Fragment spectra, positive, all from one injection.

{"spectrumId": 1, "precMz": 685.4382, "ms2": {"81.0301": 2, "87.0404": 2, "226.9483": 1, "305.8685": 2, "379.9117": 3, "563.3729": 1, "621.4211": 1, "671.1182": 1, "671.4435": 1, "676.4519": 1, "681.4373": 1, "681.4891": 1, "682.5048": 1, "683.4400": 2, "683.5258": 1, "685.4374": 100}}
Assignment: Ion formula probably C42H63NaO4P+. Another ion of the same compound would help confirm this. tR 614 s.

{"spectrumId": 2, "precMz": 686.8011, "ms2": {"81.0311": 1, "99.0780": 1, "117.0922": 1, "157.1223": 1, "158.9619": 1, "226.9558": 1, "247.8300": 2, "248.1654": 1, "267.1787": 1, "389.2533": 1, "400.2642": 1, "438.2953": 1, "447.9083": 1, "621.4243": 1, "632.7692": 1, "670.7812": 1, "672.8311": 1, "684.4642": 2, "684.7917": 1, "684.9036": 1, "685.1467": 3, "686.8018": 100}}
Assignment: Losses from the precursor: 3 H2O to 632.7692. Low-mass fragments fit 157.1223 C9H17O2+. tR 614 s.

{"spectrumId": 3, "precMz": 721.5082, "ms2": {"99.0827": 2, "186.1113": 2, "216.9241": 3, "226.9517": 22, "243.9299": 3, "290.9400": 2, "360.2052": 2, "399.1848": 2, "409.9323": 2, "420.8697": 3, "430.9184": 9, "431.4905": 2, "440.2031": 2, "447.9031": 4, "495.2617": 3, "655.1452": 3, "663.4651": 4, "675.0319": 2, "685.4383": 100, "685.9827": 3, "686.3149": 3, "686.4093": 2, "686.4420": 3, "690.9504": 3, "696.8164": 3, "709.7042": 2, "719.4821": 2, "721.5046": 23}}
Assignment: Ion formula probably C44H70N2O4P+. Another ion of the same compound would help confirm this. Much of the strong signal is not assigned to this ion. tR 614 s.

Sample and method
Organism: Homo sapiens
MS platform: maXis
Material: feces
Project: Danone fermentation study
Accession: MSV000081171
